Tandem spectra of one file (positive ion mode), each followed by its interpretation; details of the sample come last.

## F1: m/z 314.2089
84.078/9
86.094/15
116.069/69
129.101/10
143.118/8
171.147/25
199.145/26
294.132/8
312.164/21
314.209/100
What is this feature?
Tentative composition C15H28N3O4+. This scan alone may not settle the call. Retention time: 1.9 min.

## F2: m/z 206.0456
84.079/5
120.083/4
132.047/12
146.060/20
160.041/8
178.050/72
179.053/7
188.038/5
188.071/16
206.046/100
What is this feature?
Likely xanthurenic acid, O=C(O)c1cc(O)c2cccc(O)c2n1 (C10H7NO4, [M+H]+). Likely class: Quinolines and derivatives. Estimated probability 0.72. Retention time: 1.9 min.
Ranked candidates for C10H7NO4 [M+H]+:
xanthurenic acid, O=C(O)c1cc(O)c2cccc(O)c2n1 0.72
something else 0.28
Assigned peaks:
m/z 206.046 precursor
m/z 178.050 C9H8NO3+

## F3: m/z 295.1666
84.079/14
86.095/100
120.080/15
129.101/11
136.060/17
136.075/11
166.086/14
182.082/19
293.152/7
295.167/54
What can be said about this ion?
Ion formula C15H23N2O4+; adduct and structure open. This scan alone may not settle the call. Retention time: 1.9 min.

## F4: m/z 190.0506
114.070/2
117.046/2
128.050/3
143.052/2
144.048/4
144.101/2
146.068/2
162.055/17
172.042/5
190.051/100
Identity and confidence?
Ion C10H8NO3+, likely [M+H]+ of C10H7NO3; structure open. Retention time: 1.9 min.

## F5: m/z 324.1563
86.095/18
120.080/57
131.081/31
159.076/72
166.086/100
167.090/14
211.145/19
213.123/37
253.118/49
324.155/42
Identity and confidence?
Likely Ala-Ser-Phe, CC(N)C(=O)NC(CO)C(=O)NC(Cc1ccccc1)C(=O)O or a close isomer (C15H21N3O5, [M+H]+). Estimated probability 0.73. Retention time: 2.0 min.
Ranked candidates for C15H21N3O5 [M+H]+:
Ala-Ser-Phe, CC(N)C(=O)NC(CO)C(=O)NC(Cc1ccccc1)C(=O)O 0.73
something else 0.27
Assigned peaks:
m/z 324.155 precursor
m/z 253.118 C12H17N2O4+
m/z 213.123 C10H17N2O3+
m/z 211.145 C11H19N2O2+
m/z 166.086 C9H12NO2+
m/z 159.076 C6H11N2O3+
m/z 131.081 C5H11N2O2+
m/z 120.080 C8H10N+

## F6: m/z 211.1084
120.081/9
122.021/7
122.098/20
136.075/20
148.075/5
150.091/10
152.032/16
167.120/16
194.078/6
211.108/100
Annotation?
Ion formula C10H15N2O3+; adduct and structure open. This scan alone may not settle the call. Retention time: 2.0 min.

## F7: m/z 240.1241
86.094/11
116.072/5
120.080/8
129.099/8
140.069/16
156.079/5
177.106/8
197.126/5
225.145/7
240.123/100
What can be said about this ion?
Tentative composition C12H18NO4+. This scan alone may not settle the call. Retention time: 2.0 min.

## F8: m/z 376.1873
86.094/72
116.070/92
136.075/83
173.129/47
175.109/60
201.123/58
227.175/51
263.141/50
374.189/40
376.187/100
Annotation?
Ion C19H26N3O5+, likely [M+H]+ of C19H25N3O5; structure open. This scan alone may not settle the call. Estimated probability 0.85. Retention time: 2.0 min.
Ranked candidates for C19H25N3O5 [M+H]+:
Pro-Tyr-Pro, O=C(NC(Cc1ccc(O)cc1)C(=O)N1CCCC1C(=O)O)C1CCCN1 0.14
something else 0.86
Assigned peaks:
m/z 376.187 precursor
m/z 201.123 C9H17N2O3+
m/z 175.109 C7H15N2O3+
m/z 173.129 C8H17N2O2+
m/z 136.075 C8H10NO+
m/z 116.070 C5H10NO2+

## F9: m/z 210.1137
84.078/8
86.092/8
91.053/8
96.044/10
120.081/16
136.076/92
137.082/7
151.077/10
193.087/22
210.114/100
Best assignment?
Likely Tyrosine ethyl ester, CCOC(=O)C(N)Cc1ccc(O)cc1 (C11H15NO3, [M+H]+). Likely class: Carboxylic acids and derivatives. This scan alone may not settle the call. Estimated probability 0.73. Retention time: 2.0 min.
Ranked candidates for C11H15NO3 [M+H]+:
Tyrosine ethyl ester, CCOC(=O)C(N)Cc1ccc(O)cc1 0.73
something else 0.27
Assigned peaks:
m/z 210.114 precursor
m/z 193.087 C11H13O3+
m/z 136.076 C8H10NO+ tyrosine immonium
m/z 120.081 C8H10N+ phenylalanine immonium
m/z 96.044 C5H6NO+
m/z 91.053 C7H7+ benzyl/tropylium

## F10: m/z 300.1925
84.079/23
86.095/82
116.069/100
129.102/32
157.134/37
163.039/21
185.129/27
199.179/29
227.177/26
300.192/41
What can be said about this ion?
Tentative composition C14H26N3O4+. Estimated probability 0.57. Retention time: 2.0 min.
Ranked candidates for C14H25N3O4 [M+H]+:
Leu-Ala-Pro, CC(C)CC(N)C(=O)NC(C)C(=O)N1CCCC1C(=O)O 0.15
Ala-Ile-Pro, CCC(C)C(NC(=O)C(C)N)C(=O)N1CCCC1C(=O)O 0.10
Ile-Ala-Pro, CCC(C)C(N)C(=O)NC(C)C(=O)N1CCCC1C(=O)O 0.10
Ala-Leu-Pro, CC(C)CC(NC(=O)C(C)N)C(=O)N1CCCC1C(=O)O 0.09
COC(=O)C1CCCCN1C(=O)C(CC(C)C)NC(N)=O 0.03
something else 0.53
Assigned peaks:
m/z 300.192 precursor
m/z 227.177 C12H23N2O2+
m/z 185.129 C9H17N2O2+
m/z 163.039 C9H7O3+
m/z 157.134 C8H17N2O+
m/z 129.102 C6H13N2O+
m/z 116.069 C5H10NO2+

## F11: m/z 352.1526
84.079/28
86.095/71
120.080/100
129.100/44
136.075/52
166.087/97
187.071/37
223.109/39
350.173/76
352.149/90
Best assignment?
Tentative composition C16H22N3O6+. Estimated probability 0.58. Retention time: 2.0 min.
Ranked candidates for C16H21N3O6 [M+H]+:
Glu-Gly-Phe, NC(CCC(=O)O)C(=O)NCC(=O)NC(Cc1ccccc1)C(=O)O 0.21
Asp-Ala-Phe, CC(NC(=O)C(N)CC(=O)O)C(=O)NC(Cc1ccccc1)C(=O)O 0.04
Ala-Asp-Phe, CC(N)C(=O)NC(CC(=O)O)C(=O)NC(Cc1ccccc1)C(=O)O 0.03
something else 0.72
Assigned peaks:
m/z 352.149 precursor
m/z 223.109 C11H15N2O3+
m/z 187.071 C7H11N2O4+
m/z 166.087 C9H12NO2+
m/z 136.075 C8H10NO+
m/z 120.080 C8H10N+

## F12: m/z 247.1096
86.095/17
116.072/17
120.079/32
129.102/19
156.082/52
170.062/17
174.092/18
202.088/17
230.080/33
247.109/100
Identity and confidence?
Ion formula C13H15N2O3+; adduct and structure open. This scan alone may not settle the call. Retention time: 2.0 min.

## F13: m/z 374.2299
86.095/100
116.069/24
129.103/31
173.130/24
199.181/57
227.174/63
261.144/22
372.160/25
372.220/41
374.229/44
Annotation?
Ion C17H32N3O6+, likely [M+H]+ of C17H31N3O6; structure open. Estimated probability 0.95. Retention time: 2.0 min.
Ranked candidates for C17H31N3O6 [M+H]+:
Leu-Leu-Glu, CC(C)CC(N)C(=O)NC(CC(C)C)C(=O)NC(CCC(=O)O)C(=O)O 0.09
Ile-Ile-Glu, CCC(C)C(N)C(=O)NC(C(=O)NC(CCC(=O)O)C(=O)O)C(C)CC 0.05
Leu-Ile-Glu, CCC(C)C(NC(=O)C(N)CC(C)C)C(=O)NC(CCC(=O)O)C(=O)O 0.04
Ile-Leu-Glu, CCC(C)C(N)C(=O)NC(CC(C)C)C(=O)NC(CCC(=O)O)C(=O)O 0.04
something else 0.78
Assigned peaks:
m/z 374.229 precursor
m/z 261.144 C11H21N2O5+
m/z 227.174 C12H23N2O2+
m/z 199.181 C11H23N2O+
m/z 173.130 C8H17N2O2+
m/z 129.103 C6H13N2O+

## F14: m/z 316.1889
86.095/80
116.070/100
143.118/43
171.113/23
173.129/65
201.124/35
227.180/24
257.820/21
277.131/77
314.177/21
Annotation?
Tentative composition C14H26N3O5+. This scan alone may not settle the call. Retention time: 2.1 min.

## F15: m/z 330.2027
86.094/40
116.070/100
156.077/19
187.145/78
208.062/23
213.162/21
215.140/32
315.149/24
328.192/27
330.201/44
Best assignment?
Ion C15H28N3O5+, likely [M+H]+ of C15H27N3O5; structure open. Likely class: Carboxylic acids and derivatives. Estimated probability 0.83. Retention time: 2.1 min.
Ranked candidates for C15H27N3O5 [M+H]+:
Thr-Ile-Pro, CCC(C)C(NC(=O)C(N)C(C)O)C(=O)N1CCCC1C(=O)O 0.14
Thr-Leu-Pro, CC(C)CC(NC(=O)C(N)C(C)O)C(=O)N1CCCC1C(=O)O 0.13
Ile-Thr-Pro, CCC(C)C(N)C(=O)NC(C(=O)N1CCCC1C(=O)O)C(C)O 0.10
Leu-Thr-Pro, CC(C)CC(N)C(=O)NC(C(=O)N1CCCC1C(=O)O)C(C)O 0.08
something else 0.55
Assigned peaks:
m/z 330.201 precursor
m/z 215.140 C10H19N2O3+
m/z 187.145 C9H19N2O2+
m/z 156.077 C6H10N3O2+
m/z 116.070 C5H10NO2+

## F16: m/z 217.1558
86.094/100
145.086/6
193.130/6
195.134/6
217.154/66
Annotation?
Ion formula C10H21N2O3+; adduct and structure open. This scan alone may not settle the call. Some main peaks are unassigned, so the spectrum may be mixed. Retention time: 2.1 min.

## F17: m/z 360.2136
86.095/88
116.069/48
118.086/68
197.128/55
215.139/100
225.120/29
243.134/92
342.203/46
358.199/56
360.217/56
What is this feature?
Neutral losses: H2O to 342.203. Small ions: 118.086 C5H12NO2+. Retention time: 2.1 min.

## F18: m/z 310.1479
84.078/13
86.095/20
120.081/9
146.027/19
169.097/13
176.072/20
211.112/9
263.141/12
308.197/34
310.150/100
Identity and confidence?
Tentative composition C16H24NO3S+. This scan alone may not settle the call. Retention time: 2.2 min.

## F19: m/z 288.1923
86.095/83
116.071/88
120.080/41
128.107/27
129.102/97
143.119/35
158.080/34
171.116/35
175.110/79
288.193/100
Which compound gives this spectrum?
Ion C13H26N3O4+, likely [M+H]+ of C13H25N3O4; structure open. Likely class: Carboxylic acids and derivatives. Estimated probability 0.81. Retention time: 2.2 min.
Ranked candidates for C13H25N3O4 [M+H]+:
Ile-Gly-Val, CCC(C)C(N)C(=O)NCC(=O)NC(C(=O)O)C(C)C 0.14
Gly-Ile-Val, CCC(C)C(NC(=O)CN)C(=O)NC(C(=O)O)C(C)C 0.09
Gly-Leu-Val, CC(C)CC(NC(=O)CN)C(=O)NC(C(=O)O)C(C)C 0.06
Leu-Gly-Val, CC(C)CC(N)C(=O)NCC(=O)NC(C(=O)O)C(C)C 0.05
something else 0.66
Assigned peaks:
m/z 288.193 precursor
m/z 175.110 C10H13N3+•
m/z 158.080 C7H12NO3+
m/z 143.119 C7H15N2O+
m/z 129.102 C6H13N2O+
m/z 128.107 C7H14NO+
m/z 116.071 C5H10NO2+

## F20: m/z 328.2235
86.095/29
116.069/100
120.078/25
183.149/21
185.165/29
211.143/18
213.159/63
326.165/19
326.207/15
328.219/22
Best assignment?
Ion formula C16H30N3O4+; adduct and structure open. Retention time: 2.2 min.

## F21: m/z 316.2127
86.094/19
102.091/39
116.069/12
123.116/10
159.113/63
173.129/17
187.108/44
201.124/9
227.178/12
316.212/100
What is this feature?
Tentative composition C16H30NO5+. This scan alone may not settle the call. Retention time: 2.2 min.

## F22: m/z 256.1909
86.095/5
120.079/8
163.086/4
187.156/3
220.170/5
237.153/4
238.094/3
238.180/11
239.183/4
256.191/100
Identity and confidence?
Ion C14H26NO3+, likely [M+H]+ of C14H25NO3; structure open. Retention time: 2.2 min.

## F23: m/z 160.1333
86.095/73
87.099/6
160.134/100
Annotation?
Tentative composition C8H18NO2+. This scan alone may not settle the call. Retention time: 2.2 min.

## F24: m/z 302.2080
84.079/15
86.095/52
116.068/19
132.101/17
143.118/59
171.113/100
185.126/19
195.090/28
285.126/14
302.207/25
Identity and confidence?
Tentative composition C14H28N3O4+. Estimated probability 0.60. Retention time: 2.2 min.
Ranked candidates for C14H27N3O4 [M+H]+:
Gly-Leu-Ile, CCC(C)C(NC(=O)C(CC(C)C)NC(=O)CN)C(=O)O 0.14
Gly-Ile-Leu, CCC(C)C(NC(=O)CN)C(=O)NC(CC(C)C)C(=O)O 0.10
Gly-Ile-Ile, CCC(C)C(NC(=O)C(NC(=O)CN)C(C)CC)C(=O)O 0.07
Ala-Val-Leu, CC(C)CC(NC(=O)C(NC(=O)C(C)N)C(C)C)C(=O)O 0.05
Ala-Val-Ile, CCC(C)C(NC(=O)C(NC(=O)C(C)N)C(C)C)C(=O)O 0.03
something else 0.61
Assigned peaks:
m/z 302.207 precursor
m/z 171.113 C8H15N2O2+
m/z 143.118 C7H15N2O+

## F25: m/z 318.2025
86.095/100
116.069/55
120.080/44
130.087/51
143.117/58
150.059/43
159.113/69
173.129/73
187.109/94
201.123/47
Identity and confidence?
Small ions: 130.087 C6H12NO2+. Retention time: 2.3 min.

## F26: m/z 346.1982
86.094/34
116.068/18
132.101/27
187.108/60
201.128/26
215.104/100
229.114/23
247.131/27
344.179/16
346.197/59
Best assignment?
Tentative composition C15H28N3O6+. Estimated probability 0.74. Retention time: 2.3 min.
Ranked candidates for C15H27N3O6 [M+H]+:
Val-Asp-Ile, CCC(C)C(NC(=O)C(CC(=O)O)NC(=O)C(N)C(C)C)C(=O)O 0.18
Val-Asp-Leu, CC(C)CC(NC(=O)C(CC(=O)O)NC(=O)C(N)C(C)C)C(=O)O 0.10
something else 0.72
Assigned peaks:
m/z 346.197 precursor
m/z 247.131 C13H17N3O2+•
m/z 215.104 C9H15N2O4+
m/z 201.128 C14H17O+
m/z 187.108 C8H15N2O3+
m/z 132.101 C6H14NO2+

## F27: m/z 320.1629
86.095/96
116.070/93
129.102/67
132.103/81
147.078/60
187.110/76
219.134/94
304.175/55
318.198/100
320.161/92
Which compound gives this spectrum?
Tentative composition C16H22N3O4+. This scan alone may not settle the call. Retention time: 2.3 min.

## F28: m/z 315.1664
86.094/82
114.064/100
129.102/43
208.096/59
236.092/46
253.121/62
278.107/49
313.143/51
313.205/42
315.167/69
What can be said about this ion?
Unassigned. Retention time: 2.3 min.

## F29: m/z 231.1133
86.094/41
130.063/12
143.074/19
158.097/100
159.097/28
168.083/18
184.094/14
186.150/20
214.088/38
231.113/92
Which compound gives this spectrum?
Ion C13H15N2O2+, likely [M+H]+ of C13H14N2O2; structure open. Retention time: 2.3 min.

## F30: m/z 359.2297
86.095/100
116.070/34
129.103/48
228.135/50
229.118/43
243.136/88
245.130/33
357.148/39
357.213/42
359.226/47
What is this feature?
Tentative composition C16H31N4O5+. Estimated probability 0.60. Retention time: 2.3 min.
Ranked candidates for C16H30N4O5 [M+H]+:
Leu-Asn-Leu, CC(C)CC(N)C(=O)NC(CC(N)=O)C(=O)NC(CC(C)C)C(=O)O 0.20
Ile-Asn-Ile, CCC(C)C(N)C(=O)NC(CC(N)=O)C(=O)NC(C(=O)O)C(C)CC 0.12
Leu-Asn-Ile, CCC(C)C(NC(=O)C(CC(N)=O)NC(=O)C(N)CC(C)C)C(=O)O 0.10
Ile-Asn-Leu, CCC(C)C(N)C(=O)NC(CC(N)=O)C(=O)NC(CC(C)C)C(=O)O 0.04
something else 0.54
Assigned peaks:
m/z 359.226 precursor
m/z 243.136 C11H19N2O4+
m/z 229.118 C10H17N2O4+
m/z 228.135 C10H18N3O3+
m/z 129.103 C6H13N2O+
m/z 116.070 C5H10NO2+

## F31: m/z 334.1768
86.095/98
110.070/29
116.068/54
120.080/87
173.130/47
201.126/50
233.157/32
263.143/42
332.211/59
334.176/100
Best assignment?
Tentative composition C17H24N3O4+. This scan alone may not settle the call. Retention time: 2.3 min.

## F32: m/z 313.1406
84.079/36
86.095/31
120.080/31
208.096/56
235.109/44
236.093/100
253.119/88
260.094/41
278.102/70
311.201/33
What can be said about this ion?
Tentative composition C14H21N2O6+. This scan alone may not settle the call. Retention time: 2.3 min.

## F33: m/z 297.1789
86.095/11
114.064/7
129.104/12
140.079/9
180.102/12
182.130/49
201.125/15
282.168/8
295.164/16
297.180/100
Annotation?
Small ions: 86.095 C5H12N+. Retention time: 2.3 min.

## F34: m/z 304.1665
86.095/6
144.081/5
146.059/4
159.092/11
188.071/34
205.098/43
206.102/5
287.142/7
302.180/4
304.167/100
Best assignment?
[M+H]+ of C16H21N3O3; a weak lead is Val-trp, CC(C)C(N)C(=O)NC(Cc1c[nH]c2ccccc12)C(=O)O or something close to it. Likely class: Carboxylic acids and derivatives. Estimated probability 0.60. Retention time: 2.4 min.
Ranked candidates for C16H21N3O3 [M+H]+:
Val-trp, CC(C)C(N)C(=O)NC(Cc1c[nH]c2ccccc12)C(=O)O 0.60
2-(2-aminopentanoylamino)-3-(1H-indol-3-yl)propanoic acid, CCCC(N)C(=O)NC(Cc1c[nH]c2ccccc12)C(=O)O 0.05
NCCCCC(=O)NC(Cc1c[nH]c2ccccc12)C(=O)O (in silico) 0.03
something else 0.32
Assigned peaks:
m/z 304.167 precursor
m/z 205.098 C11H13N2O2+
m/z 188.071 C11H10NO2+
m/z 159.092 C10H11N2+
m/z 146.059 C9H8NO+
m/z 144.081 C10H10N+

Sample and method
Source: Mus musculus
Mass spectrometer: maXis
Study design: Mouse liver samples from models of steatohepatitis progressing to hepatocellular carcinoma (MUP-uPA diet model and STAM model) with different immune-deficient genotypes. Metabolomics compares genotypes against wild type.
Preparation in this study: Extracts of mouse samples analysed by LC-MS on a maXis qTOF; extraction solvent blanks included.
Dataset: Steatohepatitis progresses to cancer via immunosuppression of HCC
